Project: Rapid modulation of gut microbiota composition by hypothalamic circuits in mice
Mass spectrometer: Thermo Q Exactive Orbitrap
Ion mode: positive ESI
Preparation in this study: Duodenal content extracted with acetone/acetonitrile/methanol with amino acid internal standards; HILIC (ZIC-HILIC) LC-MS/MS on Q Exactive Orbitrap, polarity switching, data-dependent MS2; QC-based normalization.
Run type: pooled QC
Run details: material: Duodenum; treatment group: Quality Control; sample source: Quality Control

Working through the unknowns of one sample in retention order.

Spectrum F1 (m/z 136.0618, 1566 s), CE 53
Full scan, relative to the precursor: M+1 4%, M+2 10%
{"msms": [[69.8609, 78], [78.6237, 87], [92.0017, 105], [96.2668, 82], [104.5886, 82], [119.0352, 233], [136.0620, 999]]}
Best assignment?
The ion is C5H6N5+. A better scan would help confirm this.

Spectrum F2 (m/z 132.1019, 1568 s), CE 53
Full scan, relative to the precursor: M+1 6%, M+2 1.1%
{"msms": [[53.7206, 74], [65.2432, 64], [72.0810, 73, "C4H10N+ (C2H4O2 lost)"], [86.0965, 999, "C5H12N+ (CH2O2 lost)"], [90.0551, 77, "C3H8NO2+ (C3H6 lost)"]]}
Best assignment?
Likely formula C6H13NO2 ([M+H]+, ion C6H14NO2+).
Structure candidates for C6H13NO2 [M+H]+, most likely first: Isoleucine, CCC(C)C(N)C(=O)O 27%; Leucine, CC(C)CC(N)C(=O)O 5%; none of these 68%

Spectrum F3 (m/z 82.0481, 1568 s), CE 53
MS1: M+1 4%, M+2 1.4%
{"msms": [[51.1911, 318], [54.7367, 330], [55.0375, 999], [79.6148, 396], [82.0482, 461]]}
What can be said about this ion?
The ion is C4H5N2+. What was isolated is the M+1 isotope of that ion.

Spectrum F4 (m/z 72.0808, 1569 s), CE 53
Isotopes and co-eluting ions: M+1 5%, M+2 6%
{"msms": [[51.3016, 28], [56.0499, 63, "C3H6N+ (CH4 lost)"], [57.0577, 209], [65.4929, 26], [70.0655, 118], [72.0809, 999, "C4H10N+ precursor"]]}
Which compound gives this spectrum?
The ion is C4H10N+.

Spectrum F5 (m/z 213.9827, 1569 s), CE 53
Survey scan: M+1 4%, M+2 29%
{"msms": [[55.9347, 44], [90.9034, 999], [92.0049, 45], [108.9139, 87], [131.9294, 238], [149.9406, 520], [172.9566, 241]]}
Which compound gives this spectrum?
Reads as inorganic or metal-containing ion.

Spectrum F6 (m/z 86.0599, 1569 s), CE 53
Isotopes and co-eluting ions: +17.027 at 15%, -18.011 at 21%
{"msms": [[58.0655, 257, "C3H8N+ (CO lost)"], [62.9422, 118], [86.0601, 999, "C4H8NO+ precursor"]]}
What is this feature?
The ion is C4H8NO+. A better scan would help confirm this.
Structure candidates for C4H7NO [M+H]+, most likely first: 1,3-dimethylaziridin-2-one, CC1C(=O)N1C 8%; 3-ethylaziridin-2-one, CCC1NC1=O 3%; none of these 89%

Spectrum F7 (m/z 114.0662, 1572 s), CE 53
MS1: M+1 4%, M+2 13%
{"msms": [[54.9452, 8], [72.0444, 20, "C3H6NO+ (CH2N2 lost)"], [86.0714, 65, "C3H8N3+ (CO lost)"], [97.0277, 10], [104.0819, 36], [114.0663, 999, "C4H8N3O+ precursor"]]}
What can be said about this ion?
Likely formula C4H7N3O ([M+H]+, ion C4H8N3O+).
Structure candidates for C4H7N3O [M+H]+, most likely first: Creatinine, Cn1cc(O)nc1N 33%; none of these 67%

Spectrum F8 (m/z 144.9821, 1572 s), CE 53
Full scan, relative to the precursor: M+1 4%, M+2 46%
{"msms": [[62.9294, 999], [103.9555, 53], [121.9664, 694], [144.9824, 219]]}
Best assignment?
Reads as inorganic or metal-containing ion.

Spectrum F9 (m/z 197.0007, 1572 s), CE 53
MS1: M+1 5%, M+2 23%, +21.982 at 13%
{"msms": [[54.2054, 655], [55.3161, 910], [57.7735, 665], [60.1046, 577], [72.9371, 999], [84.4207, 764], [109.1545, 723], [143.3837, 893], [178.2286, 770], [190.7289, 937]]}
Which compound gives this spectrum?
Reads as inorganic or metal-containing ion. A better scan would help confirm this.

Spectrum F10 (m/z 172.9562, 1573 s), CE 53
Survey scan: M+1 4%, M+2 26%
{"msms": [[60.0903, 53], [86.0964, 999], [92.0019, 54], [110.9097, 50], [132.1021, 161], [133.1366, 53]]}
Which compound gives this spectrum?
No formula scored well. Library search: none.

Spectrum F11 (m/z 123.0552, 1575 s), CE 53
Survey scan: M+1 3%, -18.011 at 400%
{"msms": [[80.0496, 397, "C5H6N+ (HNCO lost)"], [92.0029, 45], [95.0605, 78, "C5H7N2+ (CO lost)"], [96.0446, 111, "C5H6NO+ (HCN lost)"], [106.0742, 43], [123.0554, 999, "C6H7N2O+ precursor"]]}
Which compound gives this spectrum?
[M+H]+ of C6H6N2O, probably Nicotinamide, NC(=O)c1cccnc1. Likely class: Pyridines and derivatives.
Structure candidates for C6H6N2O [M+H]+, most likely first: Nicotinamide, NC(=O)c1cccnc1 89%; Isonicotinamide, NC(=O)c1ccncc1 4%; none of these 7%

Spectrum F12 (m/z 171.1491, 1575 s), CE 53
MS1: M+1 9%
{"msms": [[54.9326, 92], [55.0546, 281, "C4H7+"], [66.0150, 89], [72.0445, 999, "C3H6NO+ (C6H13N lost)"], [80.0366, 101], [83.0857, 150, "C6H11+ (C3H8N2O lost)"], [88.0391, 207], [89.0710, 556, "C3H9N2O+ (C6H10 lost)"], [92.0040, 125], [110.0916, 126], [130.1592, 251], [171.1495, 619, "C9H19N2O+ precursor"]]}
Identity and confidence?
Tentatively 3-Cyclohexyl-1,1-dimethylurea, CN(C)C(=O)NC1CCCCC1 (C9H18N2O, [M+H]+).
Structure candidates for C9H18N2O [M+H]+, most likely first: 3-Cyclohexyl-1,1-dimethylurea, CN(C)C(=O)NC1CCCCC1 57%; N,N,4,4,6-pentamethyl-5,6-dihydro-1,3-oxazin-2-amine, CC1CC(C)(C)N=C(N(C)C)O1 10%; none of these 33%

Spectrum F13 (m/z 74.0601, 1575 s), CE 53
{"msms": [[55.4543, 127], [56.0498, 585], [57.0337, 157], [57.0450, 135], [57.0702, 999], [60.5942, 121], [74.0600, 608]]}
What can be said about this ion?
Likely formula C3H7NO ([M+H]+, ion C3H8NO+). The spectrum may be mixed.

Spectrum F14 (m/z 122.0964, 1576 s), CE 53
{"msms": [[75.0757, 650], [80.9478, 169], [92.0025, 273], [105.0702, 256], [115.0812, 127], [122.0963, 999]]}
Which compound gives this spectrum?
The ion is C8H12N+. The spectrum may be mixed.

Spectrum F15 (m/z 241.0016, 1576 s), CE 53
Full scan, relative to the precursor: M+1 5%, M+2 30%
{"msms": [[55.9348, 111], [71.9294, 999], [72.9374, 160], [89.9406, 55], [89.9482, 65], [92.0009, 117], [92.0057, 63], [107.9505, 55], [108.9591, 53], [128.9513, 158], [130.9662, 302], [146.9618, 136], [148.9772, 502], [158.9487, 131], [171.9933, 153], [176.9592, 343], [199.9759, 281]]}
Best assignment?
Reads as inorganic or metal-containing ion.

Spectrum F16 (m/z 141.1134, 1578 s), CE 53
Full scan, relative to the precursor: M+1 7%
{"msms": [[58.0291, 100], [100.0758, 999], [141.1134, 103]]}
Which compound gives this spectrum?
Best ion formula, uncertain: C6H13N4+.

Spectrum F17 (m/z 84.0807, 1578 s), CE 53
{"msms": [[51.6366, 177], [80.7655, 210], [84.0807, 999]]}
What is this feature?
The ion is C5H10N+. A better scan would help confirm this. The spectrum may be mixed.

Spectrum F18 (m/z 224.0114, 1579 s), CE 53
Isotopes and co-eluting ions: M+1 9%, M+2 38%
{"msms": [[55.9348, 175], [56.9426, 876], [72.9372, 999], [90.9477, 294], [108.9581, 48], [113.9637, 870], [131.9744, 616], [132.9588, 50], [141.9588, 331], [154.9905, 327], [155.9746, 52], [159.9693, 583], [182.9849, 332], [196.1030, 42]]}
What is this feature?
Reads as inorganic or metal-containing ion.

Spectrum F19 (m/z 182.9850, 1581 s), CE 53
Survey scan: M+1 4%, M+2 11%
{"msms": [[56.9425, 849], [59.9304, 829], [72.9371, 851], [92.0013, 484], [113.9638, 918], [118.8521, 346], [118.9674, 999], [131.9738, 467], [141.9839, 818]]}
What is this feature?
Reads as inorganic or metal-containing ion.

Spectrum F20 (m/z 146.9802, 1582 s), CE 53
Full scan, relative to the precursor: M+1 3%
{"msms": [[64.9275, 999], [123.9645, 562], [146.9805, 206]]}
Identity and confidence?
Reads as inorganic or metal-containing ion.

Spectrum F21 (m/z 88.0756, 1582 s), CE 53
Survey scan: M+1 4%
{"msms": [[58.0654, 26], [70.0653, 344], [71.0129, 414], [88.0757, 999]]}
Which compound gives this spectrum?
Likely formula C4H9NO ([M+H]+, ion C4H10NO+).

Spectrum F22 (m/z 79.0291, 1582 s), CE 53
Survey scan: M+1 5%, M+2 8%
{"msms": [[52.0186, 999, "C3H2N+ (HCN lost)"], [54.9291, 52], [72.6079, 52], [79.0291, 111, "C4H3N2+ precursor"]]}
Identity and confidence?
Likely formula C4H2N2 ([M+H]+, ion C4H3N2+). A better scan would help confirm this.

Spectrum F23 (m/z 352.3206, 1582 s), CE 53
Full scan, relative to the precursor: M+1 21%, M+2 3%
{"msms": [[55.0546, 96, "C4H7+"], [67.0544, 196, "C5H7+"], [70.0652, 117, "C4H8N+"], [72.0809, 818, "C4H10N+"], [81.0700, 127, "C6H9+"], [90.0914, 214, "C4H12NO+"], [114.0665, 93], [345.0105, 66], [352.3216, 999, "C22H42NO2+ precursor"]]}
Annotation?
Tentatively 2-(dimethylamino)ethyl (9Z,12Z)-octadeca-9,12-dienoate, CCCCCC=CCC=CCCCCCCCC(=O)OCCN(C)C or a related isomer (C22H41NO2, [M+H]+). Likely class: Fatty Acyls.
Structure candidates for C22H41NO2 [M+H]+, most likely first: 2-(dimethylamino)ethyl (9Z,12Z)-octadeca-9,12-dienoate, CCCCCC=CCC=CCCCCCCCC(=O)OCCN(C)C 55%; N-(1-hydroxybutan-2-yl)octadeca-9,12-dienamide, CCCCCC=CCC=CCCCCCCCC(=O)NC(CC)CO 5%; none of these 40%

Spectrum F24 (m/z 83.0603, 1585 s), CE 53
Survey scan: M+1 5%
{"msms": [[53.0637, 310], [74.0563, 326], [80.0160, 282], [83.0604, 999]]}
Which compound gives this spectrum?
Best ion formula, uncertain: C4H7N2+.

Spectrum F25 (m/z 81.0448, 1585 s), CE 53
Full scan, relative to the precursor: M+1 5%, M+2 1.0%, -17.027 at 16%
{"msms": [[53.9979, 395], [54.0343, 999, "C3H4N+ (HCN lost)"], [81.0448, 599, "C4H5N2+ precursor"]]}
Which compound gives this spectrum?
Likely formula C4H4N2 ([M+H]+, ion C4H5N2+).
Structure candidates for C4H4N2 [M+H]+, most likely first: Pyrimidine, c1cncnc1 29%; Pyridazine, c1ccnnc1 7%; Pyrazine, c1cnccn1 7%; none of these 57%
